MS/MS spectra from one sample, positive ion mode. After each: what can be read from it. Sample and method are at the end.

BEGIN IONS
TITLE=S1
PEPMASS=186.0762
70.0659 29 C4H8N+
71.0692 20
79.0219 19
84.0450 54 C4H6NO+
90.9482 15
98.0604 16 C5H8NO+
114.0553 20 C5H8NO2+
115.0506 15
126.0552 100 C6H8NO2+
134.9198 38
138.0549 14 C7H8NO2+
144.0655 30 C6H10NO3+
144.0770 14
144.1385 12
152.9303 28
167.9539 22
168.0655 12 C8H10NO3+
186.0754 25 C8H12NO4+ (precursor)
END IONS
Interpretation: Ion C8H12NO4+, likely [M+H]+ of C8H11NO4; structure open. Estimated probability 0.75. Elutes at 153 s.

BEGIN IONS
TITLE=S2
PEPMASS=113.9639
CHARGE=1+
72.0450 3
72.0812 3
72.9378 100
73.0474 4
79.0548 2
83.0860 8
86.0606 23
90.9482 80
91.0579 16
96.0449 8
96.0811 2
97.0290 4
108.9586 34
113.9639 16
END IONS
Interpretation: Likely iron adduct ion: FeC2H4NO+. Estimated probability 0.97. Elutes at 150 s.

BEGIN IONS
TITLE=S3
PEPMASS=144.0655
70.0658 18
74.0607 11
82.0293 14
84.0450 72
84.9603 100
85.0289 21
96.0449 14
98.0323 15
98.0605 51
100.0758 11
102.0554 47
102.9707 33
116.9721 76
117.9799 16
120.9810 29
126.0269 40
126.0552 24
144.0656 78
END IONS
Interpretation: Ion formula C6H10NO3+; adduct and structure open. This scan alone may not settle the call. Elutes at 168 s.

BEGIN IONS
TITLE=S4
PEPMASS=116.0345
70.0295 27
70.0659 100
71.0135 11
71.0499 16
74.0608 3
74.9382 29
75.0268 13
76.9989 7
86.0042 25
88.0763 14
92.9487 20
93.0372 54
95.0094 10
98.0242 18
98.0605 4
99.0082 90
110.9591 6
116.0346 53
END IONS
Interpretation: Tentative composition C4H6NO3+. This spectrum alone may not be enough to confirm it. Much of the strong signal is not assigned to this ion. Elutes at 158 s.

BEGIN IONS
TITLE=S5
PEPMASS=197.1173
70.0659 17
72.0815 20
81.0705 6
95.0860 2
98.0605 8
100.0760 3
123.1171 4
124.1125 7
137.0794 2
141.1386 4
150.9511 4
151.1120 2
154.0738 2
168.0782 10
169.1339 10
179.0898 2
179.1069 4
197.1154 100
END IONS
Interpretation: Precursor loses H2O to 179.1069, CH2O2 to 151.1120, C2H2O3 to 123.1171. Small ions: 151.1120 C10H15O+, 124.1125 C8H14N+, 123.1171 C9H15+, 95.0860 C7H11+, 81.0705 C6H9+. Elutes at 146 s.

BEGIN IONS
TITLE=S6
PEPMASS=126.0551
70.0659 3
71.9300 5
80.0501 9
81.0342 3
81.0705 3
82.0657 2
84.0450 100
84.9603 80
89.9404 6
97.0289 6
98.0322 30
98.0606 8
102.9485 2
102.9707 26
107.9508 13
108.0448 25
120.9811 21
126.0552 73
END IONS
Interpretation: Ion C6H8NO2+, likely [M+H]+ of C6H7NO2; structure open. Elutes at 157 s.

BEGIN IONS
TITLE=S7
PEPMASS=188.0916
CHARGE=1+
71.0499 23 C4H7O+
72.0451 5 C3H6NO+
84.0450 15 C4H6NO+
84.9602 6
86.0607 16 C4H8NO+
87.0638 11
90.0556 10 C3H8NO2+
98.0607 3 C5H8NO+
100.0761 6 C5H10NO+
124.0763 6 C7H10NO+
128.0707 75 C6H10NO2+
129.0746 5
140.0706 7 C7H10NO2+
142.0867 4 C7H12NO2+
143.0819 4
152.0710 4 C8H10NO2+
170.0811 25 C8H12NO3+
188.0921 100 C8H14NO4+ (precursor)
END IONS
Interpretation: Ion C8H14NO4+, likely [M+H]+ of C8H13NO4; structure open. Estimated probability 0.70. Elutes at 154 s.

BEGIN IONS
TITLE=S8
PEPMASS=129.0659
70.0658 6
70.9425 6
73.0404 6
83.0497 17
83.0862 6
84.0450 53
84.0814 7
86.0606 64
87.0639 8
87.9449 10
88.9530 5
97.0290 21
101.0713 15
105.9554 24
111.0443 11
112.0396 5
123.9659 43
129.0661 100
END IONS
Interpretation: Ion formula C5H9N2O2+; adduct and structure open. This scan alone may not settle the call. Elutes at 156 s.

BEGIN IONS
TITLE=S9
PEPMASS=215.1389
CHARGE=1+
70.0659 30 C4H8N+
72.0815 53 C4H10N+
86.0971 3
94.0294 8 C5H4NO+
105.0702 3
116.0709 100 C5H10NO2+
137.0713 4
139.0866 2
140.0345 12
152.1497 2
152.9901 2
188.0322 2
215.1402 14 C10H19N2O3+ (precursor)
END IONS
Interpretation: Tentatively Valylproline, CC(C)C(N)C(=O)N1CCCC1C(=O)O or a related isomer (C10H18N2O3, [M+H]+). Likely class: Carboxylic acids and derivatives. Estimated probability 0.56. Elutes at 163 s.
Ranked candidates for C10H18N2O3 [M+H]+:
  0.56 Valylproline, CC(C)C(N)C(=O)N1CCCC1C(=O)O
  0.44 something else

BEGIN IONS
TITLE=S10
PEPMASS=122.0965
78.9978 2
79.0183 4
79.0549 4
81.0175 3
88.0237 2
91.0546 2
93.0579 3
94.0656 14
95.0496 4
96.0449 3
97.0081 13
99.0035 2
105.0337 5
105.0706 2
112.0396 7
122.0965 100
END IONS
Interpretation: Ion formula C8H12N+; adduct and structure open. Another ion of the same compound would help confirm this. Elutes at 151 s.

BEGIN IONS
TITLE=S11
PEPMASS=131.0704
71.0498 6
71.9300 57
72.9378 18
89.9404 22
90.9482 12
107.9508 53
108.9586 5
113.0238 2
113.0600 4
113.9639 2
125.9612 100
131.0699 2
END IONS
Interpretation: Reads as inorganic or metal-containing ion. Estimated probability 0.80. Elutes at 167 s.

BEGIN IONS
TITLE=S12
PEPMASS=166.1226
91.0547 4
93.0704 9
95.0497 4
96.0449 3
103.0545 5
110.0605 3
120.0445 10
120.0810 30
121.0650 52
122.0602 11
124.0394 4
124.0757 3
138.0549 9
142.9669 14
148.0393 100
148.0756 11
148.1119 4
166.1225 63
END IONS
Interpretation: Ion formula C10H16NO+; adduct and structure open. Elutes at 167 s.

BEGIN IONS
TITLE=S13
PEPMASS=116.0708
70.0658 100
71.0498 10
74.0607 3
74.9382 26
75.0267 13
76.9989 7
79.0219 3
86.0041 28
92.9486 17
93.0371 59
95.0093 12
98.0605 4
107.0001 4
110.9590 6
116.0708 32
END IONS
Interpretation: Ion C5H10NO2+, likely [M+H]+ of C5H9NO2; structure open. Much of the strong signal is not assigned to this ion. Elutes at 151 s.

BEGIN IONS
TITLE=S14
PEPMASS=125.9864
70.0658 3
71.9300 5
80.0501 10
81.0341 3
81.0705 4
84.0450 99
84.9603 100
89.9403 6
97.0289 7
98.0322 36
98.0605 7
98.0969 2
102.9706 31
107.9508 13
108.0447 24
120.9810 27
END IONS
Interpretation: Likely calcium adduct ion: CaC3H4NO2+. Estimated probability 0.65. Elutes at 154 s.

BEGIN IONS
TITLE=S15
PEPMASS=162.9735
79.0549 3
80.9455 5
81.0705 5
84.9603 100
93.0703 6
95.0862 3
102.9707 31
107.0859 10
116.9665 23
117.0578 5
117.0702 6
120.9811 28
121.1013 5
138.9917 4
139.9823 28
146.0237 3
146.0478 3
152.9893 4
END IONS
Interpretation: Likely calcium adduct ion: CaC3H7O3S+. Estimated probability 0.65. Elutes at 158 s.

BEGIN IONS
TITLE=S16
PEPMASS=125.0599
71.0134 3
79.0183 8 C5H3O+
79.0549 59 C6H7+
81.0706 3
82.0657 3
83.0499 7 C5H7O+
83.0610 20
84.0450 5
86.0042 4
95.0497 43 C6H7O+
96.0574 3
97.0081 3
97.0289 100 C5H5O2+
97.0653 23 C6H9O+
107.0496 9 C7H7O+
107.0608 3
116.0056 3
125.0602 15 C7H9O2+ (precursor)
END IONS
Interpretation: Ion C7H9O2+, likely [M+H]+ of C7H8O2; structure open. Estimated probability 0.72. Elutes at 144 s.

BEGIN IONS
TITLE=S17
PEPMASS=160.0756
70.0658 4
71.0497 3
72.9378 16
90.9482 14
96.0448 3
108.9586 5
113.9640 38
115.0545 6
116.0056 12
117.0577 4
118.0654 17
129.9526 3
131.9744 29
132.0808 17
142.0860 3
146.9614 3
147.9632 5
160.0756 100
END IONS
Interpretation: Ion C10H10NO+, likely [M+H]+ of C10H9NO; structure open. Elutes at 152 s.

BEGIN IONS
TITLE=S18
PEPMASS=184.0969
72.0815 10 C4H10N+
83.0861 26 C6H11+
86.0604 5 C4H8NO+
96.0444 4 C5H6NO+
97.1014 7 C7H13+
98.0604 6 C5H8NO+
124.0394 5 C6H6NO2+
139.1306 4
142.0495 3 C6H8NO3+
142.1225 6
142.1592 15
148.0753 4 C9H10NO+
156.1019 8 C8H14NO2+
160.9512 3
161.0123 4
166.0495 3
166.0859 6 C9H12NO2+
184.0961 100 C9H14NO3+ (precursor)
END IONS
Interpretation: Ion C9H14NO3+, likely [M+H]+ of C9H13NO3; structure open. Estimated probability 0.80. Elutes at 149 s.

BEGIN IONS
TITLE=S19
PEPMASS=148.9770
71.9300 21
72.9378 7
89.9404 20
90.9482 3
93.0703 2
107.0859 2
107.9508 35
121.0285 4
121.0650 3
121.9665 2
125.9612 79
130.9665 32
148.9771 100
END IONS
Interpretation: Likely iron adduct ion: FeC2H7NO3+. Estimated probability 0.97. Elutes at 145 s.

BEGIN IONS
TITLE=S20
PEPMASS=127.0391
71.0498 4 C4H7O+
81.0341 16 C5H5O+
81.0705 3
83.0497 1 C5H7O+
84.0451 1
85.0291 1 C4H5O2+
85.0516 13
86.0041 4
86.0608 1
91.0549 1
95.0091 2
96.0083 2
99.0445 5 C5H7O2+
107.0004 1
109.0288 29 C6H5O2+
110.0240 2
116.0056 4
127.0393 100 C6H7O3+ (precursor)
END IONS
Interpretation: Ion formula C6H7O3+; adduct and structure open. Likely class: Phenols. This scan alone may not settle the call. Estimated probability 0.98. Elutes at 146 s.

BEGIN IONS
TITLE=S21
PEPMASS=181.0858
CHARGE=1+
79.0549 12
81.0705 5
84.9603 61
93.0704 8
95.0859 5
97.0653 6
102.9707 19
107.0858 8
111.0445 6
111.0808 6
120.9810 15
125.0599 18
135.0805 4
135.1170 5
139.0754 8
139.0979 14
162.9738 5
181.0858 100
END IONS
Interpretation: Ion C10H13O3+, likely [M+H]+ of C10H12O3; structure open. Elutes at 150 s.

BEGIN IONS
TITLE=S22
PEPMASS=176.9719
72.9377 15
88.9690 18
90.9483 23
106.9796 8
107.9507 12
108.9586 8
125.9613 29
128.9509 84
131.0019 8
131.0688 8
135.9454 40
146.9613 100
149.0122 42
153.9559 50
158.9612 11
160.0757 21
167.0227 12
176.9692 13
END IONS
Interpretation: Likely iron adduct ion: FeC4H6N2ONa+. Estimated probability 0.93. Elutes at 163 s.

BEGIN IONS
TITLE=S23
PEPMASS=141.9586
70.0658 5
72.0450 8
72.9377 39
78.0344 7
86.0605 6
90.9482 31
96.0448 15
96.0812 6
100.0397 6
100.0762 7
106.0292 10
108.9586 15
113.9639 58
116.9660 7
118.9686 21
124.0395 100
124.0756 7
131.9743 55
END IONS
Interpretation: Reads as inorganic or metal-containing ion. Estimated probability 0.80. Elutes at 153 s.

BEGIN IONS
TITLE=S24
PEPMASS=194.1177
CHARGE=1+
107.0495 13 C7H7O+
135.0442 90 C8H7O2+
194.1176 100 C11H16NO2+ (precursor)
END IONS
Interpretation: Tentatively (4-carboxyphenyl)methyl-trimethylazanium, C[N+](C)(C)Cc1ccc(C(=O)O)cc1 or a related isomer (C11H16NO2, [M]+). Estimated probability 0.52. Elutes at 145 s.
Ranked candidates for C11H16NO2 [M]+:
  0.45 (4-carboxyphenyl)methyl-trimethylazanium, C[N+](C)(C)Cc1ccc(C(=O)O)cc1
  0.06 (3-carboxyphenyl)methyl-trimethylazanium, C[N+](C)(C)Cc1cccc(C(=O)O)c1
  0.49 something else

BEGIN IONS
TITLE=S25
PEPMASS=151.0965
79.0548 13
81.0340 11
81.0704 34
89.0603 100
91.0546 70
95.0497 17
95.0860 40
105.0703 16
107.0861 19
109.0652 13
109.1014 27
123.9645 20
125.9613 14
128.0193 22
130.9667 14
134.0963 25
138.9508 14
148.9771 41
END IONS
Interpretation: Small ions: 89.0603 C4H9O2+. Elutes at 166 s.

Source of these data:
Instrument: Q Exactive
Sample metadata: run type: medium control; extract: ethyl acetate; medium: OBA agar
Study: Streptomyces scabiei 87.22 MYMm/YMSm/OBA positive and negative ionization mode
Keywords: plant pathogen Streptomyces scabiei
MassIVE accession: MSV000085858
